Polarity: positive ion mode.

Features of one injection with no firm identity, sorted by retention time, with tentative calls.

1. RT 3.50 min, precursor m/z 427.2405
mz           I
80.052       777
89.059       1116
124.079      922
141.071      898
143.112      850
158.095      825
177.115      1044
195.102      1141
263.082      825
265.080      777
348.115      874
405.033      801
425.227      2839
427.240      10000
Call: By mass alone: 89.059 C4H9O2+. Often a marker: 89.059 (polyethylene glycol unit); isomers are possible. Formula: undetermined. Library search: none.

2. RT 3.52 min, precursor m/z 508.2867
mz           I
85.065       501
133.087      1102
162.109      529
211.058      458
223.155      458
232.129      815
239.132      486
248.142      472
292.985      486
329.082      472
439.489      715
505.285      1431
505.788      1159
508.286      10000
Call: Ion formula probably C25H43NNaO8+. Another ion of the same compound would help confirm this.

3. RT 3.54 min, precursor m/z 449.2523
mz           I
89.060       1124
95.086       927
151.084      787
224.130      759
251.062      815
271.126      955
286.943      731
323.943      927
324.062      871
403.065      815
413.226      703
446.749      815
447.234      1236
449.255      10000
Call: Ion formula probably C20H42NaO7S+. Another ion of the same compound would help confirm this.
